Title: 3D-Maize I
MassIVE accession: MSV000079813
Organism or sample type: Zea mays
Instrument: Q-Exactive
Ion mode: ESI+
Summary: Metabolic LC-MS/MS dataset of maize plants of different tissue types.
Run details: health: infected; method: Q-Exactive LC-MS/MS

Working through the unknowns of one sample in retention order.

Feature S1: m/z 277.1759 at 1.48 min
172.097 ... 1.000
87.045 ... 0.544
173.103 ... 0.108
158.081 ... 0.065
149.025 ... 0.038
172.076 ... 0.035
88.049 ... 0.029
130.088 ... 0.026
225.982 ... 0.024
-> Ion formula probably C12H25N2O5+. Estimated probability 0.90.
Peaks: 87.045: C4H7O2+ | 158.081: C7H12NO3+ | 172.097: C8H14NO3+

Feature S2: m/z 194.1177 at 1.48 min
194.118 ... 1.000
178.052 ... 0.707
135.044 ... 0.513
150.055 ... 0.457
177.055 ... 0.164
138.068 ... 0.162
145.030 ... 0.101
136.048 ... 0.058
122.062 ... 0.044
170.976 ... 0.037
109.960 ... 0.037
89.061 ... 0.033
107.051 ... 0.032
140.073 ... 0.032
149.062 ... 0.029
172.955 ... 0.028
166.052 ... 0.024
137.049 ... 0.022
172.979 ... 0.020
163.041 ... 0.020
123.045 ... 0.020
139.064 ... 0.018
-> Ion formula probably C11H16NO2+. Estimated probability 0.52.
Peaks: 135.044: C8H7O2+ (C3H9N lost) | 138.068: C8H10O2+• | 150.055: C8H8NO2+ (C3H8 lost) | 194.118: C11H16NO2+ (precursor)

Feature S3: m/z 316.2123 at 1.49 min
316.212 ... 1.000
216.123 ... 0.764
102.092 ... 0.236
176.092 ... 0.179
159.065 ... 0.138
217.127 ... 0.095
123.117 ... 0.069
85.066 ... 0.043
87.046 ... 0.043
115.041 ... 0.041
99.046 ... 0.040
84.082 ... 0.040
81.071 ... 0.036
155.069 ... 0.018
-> [M+H]+ of C16H29NO5; a weak lead is COC(=O)CCC(=O)OCCN1C(C)(C)CC(O)CC1(C)C or something close to it. A better scan would help confirm this. Estimated probability 0.52.
Candidates for C16H29NO5 [M+H]+, with the chance of each: COC(=O)CCC(=O)OCCN1C(C)(C)CC(O)CC1(C)C, p=29% | C=C(CC(=O)OC)OOCCN1C(C)(C)CC(O)CC1(C)C, p=6% | COC(=O)CCC(=O)OCCN1C(C)(C)CCC(O)C1(C)C, p=4% | COC(=O)CCC(=O)OC1CC(C)(C)N(CCO)C(C)(C)C1 (in silico), p=3% | none of these, p=58%
Peaks: 102.092: C5H12NO+ | 123.117: C9H15+ | 159.065: C7H11O4+ | 176.092: C7H14NO4+ | 216.123: C10H18NO4+ | 316.212: C16H30NO5+ (precursor)

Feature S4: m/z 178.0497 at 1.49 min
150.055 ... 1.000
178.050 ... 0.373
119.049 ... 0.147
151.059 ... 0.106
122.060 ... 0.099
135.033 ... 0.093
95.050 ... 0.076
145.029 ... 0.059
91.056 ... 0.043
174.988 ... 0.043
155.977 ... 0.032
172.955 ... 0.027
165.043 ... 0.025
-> Composition C9H8NO3+; not identified further. A better scan would help confirm this. Estimated probability 0.94.
Candidates, with the chance of each: 5-Methoxyisatin, COc1ccc2c(c1)C(=O)C(=O)N2 as [M+H]+, p=9% | 2-Hydroxy-7-methoxy-2H-1,4-benzoxazin-3(4H)-one, COc1ccc2c(c1)OC(O)C(=O)N2 as [M+H-H2O]+, p=3% | none of these, p=88%
Peaks: 95.050: C6H7O+ (C3HNO2 lost) | 119.049: C8H7O+ (CHNO2 lost) | 122.060: C7H8NO+ (C2O2 lost) | 150.055: C8H8NO2+ (CO lost) | 178.050: C9H8NO3+ (precursor)

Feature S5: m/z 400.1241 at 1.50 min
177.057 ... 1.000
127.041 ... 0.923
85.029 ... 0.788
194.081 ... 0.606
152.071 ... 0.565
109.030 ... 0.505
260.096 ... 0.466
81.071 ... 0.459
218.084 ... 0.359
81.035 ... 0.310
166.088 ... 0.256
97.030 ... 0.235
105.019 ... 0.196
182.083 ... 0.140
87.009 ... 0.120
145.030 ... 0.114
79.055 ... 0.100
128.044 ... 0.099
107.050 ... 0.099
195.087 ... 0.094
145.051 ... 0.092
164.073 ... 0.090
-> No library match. Formula: undetermined. By mass alone: 152.071 C8H10NO2+, 85.029 C4H5O2+, 81.071 C6H9+.

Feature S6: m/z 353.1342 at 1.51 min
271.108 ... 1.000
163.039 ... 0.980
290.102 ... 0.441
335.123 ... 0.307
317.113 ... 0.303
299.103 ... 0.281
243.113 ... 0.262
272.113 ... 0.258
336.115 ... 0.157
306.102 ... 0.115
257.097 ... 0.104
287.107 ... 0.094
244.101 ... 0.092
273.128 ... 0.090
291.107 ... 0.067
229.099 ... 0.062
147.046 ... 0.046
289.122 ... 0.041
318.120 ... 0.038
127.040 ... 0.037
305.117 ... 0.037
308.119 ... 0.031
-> Ion C16H21N2O7+, likely [M+H]+ of C16H20N2O7; structure open. Estimated probability 0.73.
Peaks: 163.039: C9H7O3+ | 243.113: C14H15N2O2+ | 271.108: C15H15N2O3+ (CH6O4 lost) | 290.102: C15H16NO5+ (CH5NO2 lost) | 299.103: C16H15N2O4+ (3 H2O lost) | 317.113: C16H17N2O5+ (2 H2O lost) | 335.123: C16H19N2O6+ (H2O lost)

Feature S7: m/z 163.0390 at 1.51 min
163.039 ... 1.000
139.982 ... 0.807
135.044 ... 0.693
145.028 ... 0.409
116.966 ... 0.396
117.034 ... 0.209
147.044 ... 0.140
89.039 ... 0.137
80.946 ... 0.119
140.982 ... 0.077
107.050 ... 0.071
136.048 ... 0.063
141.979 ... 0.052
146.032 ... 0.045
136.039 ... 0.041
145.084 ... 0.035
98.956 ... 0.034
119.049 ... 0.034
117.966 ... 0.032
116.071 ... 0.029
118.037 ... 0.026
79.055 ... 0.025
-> Ion formula probably C9H7O3+. May be an in-source fragment.

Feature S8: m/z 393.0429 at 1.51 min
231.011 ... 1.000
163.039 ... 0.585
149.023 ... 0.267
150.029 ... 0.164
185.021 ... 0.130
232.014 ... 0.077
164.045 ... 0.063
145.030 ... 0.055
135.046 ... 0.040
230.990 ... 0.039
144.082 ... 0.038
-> Tentatively 2-O-Caffeoylhydroxycitric acid, O=C(O)CC(O)(C(=O)O)C(OC(=O)C=Cc1ccc(O)c(O)c1)C(=O)O (C15H14O11, [M+Na]+). Estimated probability 0.59.
Candidates for C15H14O11 [M+Na]+, with the chance of each: 2-O-Caffeoylhydroxycitric acid, O=C(O)CC(O)(C(=O)O)C(OC(=O)C=Cc1ccc(O)c(O)c1)C(=O)O, p=59% | none of these, p=41%
Peaks: 149.023: C8H5O3+ | 163.039: C9H7O3+ | 185.021: C9H6NaO3+ | 231.011: C6H8NaO8+

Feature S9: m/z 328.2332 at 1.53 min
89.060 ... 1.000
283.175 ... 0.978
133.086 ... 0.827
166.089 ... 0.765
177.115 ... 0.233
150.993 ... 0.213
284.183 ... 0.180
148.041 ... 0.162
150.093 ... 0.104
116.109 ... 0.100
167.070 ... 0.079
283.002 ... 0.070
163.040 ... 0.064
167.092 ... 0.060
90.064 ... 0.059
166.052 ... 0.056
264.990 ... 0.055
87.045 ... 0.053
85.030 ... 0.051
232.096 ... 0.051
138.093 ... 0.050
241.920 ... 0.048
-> Ion formula probably C14H34NO7+. Likely class: Organooxygen compounds. A better scan would help confirm this. Estimated probability 0.81.
Peaks: 87.045: C4H7O2+ | 89.060: C4H9O2+ | 133.086: C6H13O3+ | 167.070: C9H11O3+ | 177.115: C11H15NO+• | 283.175: C12H27O7+ (C2H7N lost)

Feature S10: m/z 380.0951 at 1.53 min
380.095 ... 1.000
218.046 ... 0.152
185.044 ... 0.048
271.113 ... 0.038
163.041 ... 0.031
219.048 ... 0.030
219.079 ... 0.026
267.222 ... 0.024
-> [M+Na]+ of C15H19NO9; a weak lead is HMBOA + O-Hex, COc1ccc2c(c1)OC(OC1OC(CO)C(O)C(O)C1O)C(=O)N2 or something close to it. Estimated probability 0.67.
Candidates for C15H19NO9 [M+Na]+, with the chance of each: HMBOA + O-Hex, COc1ccc2c(c1)OC(OC1OC(CO)C(O)C(O)C1O)C(=O)N2, p=67% | cyclo-dopa 5-O-glucoside, O=C(O)C1Cc2cc(OC3OC(CO)C(O)C(O)C3O)c(O)cc2N1, p=8% | O=C1Nc2ccc(CO)cc2OC1OC1OC(CO)C(O)C(O)C1O, p=3% | none of these, p=22%
Peaks: 185.044: C8H9O5+ | 218.046: C11H8NO4+ | 380.095: C15H19NNaO9+ (precursor)

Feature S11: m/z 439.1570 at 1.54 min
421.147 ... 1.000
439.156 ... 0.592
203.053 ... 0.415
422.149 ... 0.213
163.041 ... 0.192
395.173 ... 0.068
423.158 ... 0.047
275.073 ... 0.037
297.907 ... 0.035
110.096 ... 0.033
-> Ion formula probably C19H28NaO10+. Estimated probability 0.65.
Peaks: 203.053: C6H12NaO6+ | 421.147: C19H26NaO9+ (H2O lost) | 439.156: C19H28NaO10+ (precursor)

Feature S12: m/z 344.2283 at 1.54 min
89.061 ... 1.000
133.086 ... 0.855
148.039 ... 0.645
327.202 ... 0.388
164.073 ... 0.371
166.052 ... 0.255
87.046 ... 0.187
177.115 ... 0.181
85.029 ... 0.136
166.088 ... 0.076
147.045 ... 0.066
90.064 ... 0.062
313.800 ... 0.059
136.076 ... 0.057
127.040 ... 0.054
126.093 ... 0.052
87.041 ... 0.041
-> Ion formula probably C14H34NO8+. The call may need more than this one scan.

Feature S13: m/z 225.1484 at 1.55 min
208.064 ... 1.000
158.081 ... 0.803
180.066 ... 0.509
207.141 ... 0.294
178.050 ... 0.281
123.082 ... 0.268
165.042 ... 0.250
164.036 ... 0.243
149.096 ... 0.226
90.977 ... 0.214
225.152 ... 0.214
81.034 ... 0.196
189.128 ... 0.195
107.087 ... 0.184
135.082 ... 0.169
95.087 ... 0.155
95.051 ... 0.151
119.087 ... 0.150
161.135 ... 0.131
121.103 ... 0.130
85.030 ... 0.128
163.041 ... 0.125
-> Composition C13H21O3+; not identified further. A better scan would help confirm this. Much of the strong signal is not assigned to this ion.

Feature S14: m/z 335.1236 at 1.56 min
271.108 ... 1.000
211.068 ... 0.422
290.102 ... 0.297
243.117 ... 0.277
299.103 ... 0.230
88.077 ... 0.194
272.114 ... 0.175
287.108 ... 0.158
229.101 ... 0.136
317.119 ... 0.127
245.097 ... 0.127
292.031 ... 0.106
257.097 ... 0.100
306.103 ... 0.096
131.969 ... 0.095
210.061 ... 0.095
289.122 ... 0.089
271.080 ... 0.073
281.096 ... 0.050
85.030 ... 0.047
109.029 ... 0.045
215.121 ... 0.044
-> Ion formula probably C16H19N2O6+. This ion alone may not settle the call.

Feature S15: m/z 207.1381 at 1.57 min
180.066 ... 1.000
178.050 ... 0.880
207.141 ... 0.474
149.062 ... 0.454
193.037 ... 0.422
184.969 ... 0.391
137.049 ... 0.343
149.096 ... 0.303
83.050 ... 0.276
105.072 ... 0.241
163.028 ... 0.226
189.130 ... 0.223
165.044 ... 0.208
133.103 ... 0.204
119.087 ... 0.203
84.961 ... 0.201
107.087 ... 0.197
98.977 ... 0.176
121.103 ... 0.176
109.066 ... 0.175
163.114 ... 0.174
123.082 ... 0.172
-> Ion C13H19O2+, likely [M+H]+ of C13H18O2; structure open. Much of the strong signal is not assigned to this ion.
